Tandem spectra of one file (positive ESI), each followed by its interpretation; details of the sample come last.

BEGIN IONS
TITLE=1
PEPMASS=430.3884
191.1449 3
195.1742 5 C13H23O+
203.1820 3
205.1266 4
207.1314 3
209.1451 3
212.1577 4
213.1724 3
217.1207 3
255.1668 3
256.9967 3
259.2418 3
262.0379 3
263.0275 3
267.1761 4
269.1894 8
289.1976 4
303.1954 3
305.2255 3
306.2312 3
311.2934 100 C20H39O2+
312.2962 32
319.1596 3
323.2293 3
327.2262 3
329.2787 3
337.2639 2
341.1773 4
342.2416 2
347.2056 3
359.1872 13
360.1897 3
365.2936 3
377.1978 3
395.2119 2
413.2994 2
END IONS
Tentative composition C25H52NO4+. Elutes at 458 s.

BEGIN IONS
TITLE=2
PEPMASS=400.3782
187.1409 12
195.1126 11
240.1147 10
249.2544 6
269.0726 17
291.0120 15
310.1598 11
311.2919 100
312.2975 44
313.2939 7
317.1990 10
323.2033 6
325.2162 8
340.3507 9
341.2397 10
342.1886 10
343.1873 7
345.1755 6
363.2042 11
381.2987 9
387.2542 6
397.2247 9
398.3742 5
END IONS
Tentative composition C24H50NO3+. Much of the strong signal is not assigned to this ion. Elutes at 474 s.

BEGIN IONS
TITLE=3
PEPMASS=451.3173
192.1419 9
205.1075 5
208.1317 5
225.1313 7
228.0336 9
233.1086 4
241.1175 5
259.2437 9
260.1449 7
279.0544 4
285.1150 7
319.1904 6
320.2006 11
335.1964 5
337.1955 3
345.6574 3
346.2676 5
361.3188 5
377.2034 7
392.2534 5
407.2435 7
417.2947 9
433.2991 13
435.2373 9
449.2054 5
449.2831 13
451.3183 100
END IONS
Composition C28H44NaO3+; not identified further. Another ion of the same compound would help confirm this. Elutes at 487 s.

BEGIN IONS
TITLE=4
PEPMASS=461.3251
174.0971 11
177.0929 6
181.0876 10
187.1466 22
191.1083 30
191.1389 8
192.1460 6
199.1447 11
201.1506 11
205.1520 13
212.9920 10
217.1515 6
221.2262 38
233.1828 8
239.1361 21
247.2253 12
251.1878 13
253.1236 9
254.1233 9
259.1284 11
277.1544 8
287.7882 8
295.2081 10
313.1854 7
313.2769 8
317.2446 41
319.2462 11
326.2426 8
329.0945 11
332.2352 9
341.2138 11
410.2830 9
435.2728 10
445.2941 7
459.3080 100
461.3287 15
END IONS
Tentative composition C28H45O5+. Elutes at 494 s.

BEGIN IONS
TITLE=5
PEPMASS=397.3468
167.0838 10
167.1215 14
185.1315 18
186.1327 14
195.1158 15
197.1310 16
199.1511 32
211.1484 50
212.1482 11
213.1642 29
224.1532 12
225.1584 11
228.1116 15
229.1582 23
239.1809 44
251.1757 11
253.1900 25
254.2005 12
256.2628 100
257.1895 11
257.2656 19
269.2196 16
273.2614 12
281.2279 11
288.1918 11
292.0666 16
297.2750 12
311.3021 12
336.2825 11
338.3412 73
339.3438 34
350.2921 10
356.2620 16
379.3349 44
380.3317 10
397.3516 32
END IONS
Tentative composition C28H45O+. Much of the strong signal is not assigned to this ion. Elutes at 548 s.

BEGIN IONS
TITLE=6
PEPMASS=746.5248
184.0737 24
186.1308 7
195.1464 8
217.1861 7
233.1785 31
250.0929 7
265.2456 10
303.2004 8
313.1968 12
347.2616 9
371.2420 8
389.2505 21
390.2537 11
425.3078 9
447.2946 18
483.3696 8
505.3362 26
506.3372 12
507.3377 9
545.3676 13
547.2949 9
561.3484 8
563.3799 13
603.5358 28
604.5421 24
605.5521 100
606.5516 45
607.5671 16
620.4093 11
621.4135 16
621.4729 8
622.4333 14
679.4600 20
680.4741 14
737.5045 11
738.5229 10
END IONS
Tentative composition C36H76NO14+. The call may need more than this one scan. Elutes at 570 s.

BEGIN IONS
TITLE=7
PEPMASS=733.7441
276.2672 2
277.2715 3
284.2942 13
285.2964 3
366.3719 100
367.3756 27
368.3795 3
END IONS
Tentative composition C48H95N2O2+. What was isolated is the M+2 isotope of that ion. Elutes at 583 s.

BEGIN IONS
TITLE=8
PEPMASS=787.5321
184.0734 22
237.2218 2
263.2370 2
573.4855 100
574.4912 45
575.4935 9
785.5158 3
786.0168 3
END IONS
Probably PS 36:3, C42H76NO10P, as [M+H]+. What was isolated is the M+1 isotope of that ion. Elutes at 598 s.

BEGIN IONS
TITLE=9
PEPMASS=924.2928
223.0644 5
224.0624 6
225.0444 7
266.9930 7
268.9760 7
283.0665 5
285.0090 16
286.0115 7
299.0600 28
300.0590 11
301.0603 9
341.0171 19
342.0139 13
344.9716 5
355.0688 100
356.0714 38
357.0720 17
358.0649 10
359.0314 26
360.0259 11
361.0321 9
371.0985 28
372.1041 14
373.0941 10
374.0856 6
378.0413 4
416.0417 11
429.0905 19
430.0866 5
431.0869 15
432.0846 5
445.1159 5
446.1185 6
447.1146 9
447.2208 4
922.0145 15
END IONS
Likely siloxane background ion. Elutes at 699 s.

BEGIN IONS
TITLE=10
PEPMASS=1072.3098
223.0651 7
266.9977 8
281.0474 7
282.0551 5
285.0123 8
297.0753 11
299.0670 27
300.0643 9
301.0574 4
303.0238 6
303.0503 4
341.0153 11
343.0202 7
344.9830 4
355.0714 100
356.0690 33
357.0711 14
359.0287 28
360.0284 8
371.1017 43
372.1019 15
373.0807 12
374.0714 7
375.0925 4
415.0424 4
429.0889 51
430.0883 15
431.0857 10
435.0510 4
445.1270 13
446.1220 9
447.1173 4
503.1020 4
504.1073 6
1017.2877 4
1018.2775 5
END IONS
Likely siloxane background ion. Elutes at 701 s.

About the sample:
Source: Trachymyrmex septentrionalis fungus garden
Acquired on: maXis
This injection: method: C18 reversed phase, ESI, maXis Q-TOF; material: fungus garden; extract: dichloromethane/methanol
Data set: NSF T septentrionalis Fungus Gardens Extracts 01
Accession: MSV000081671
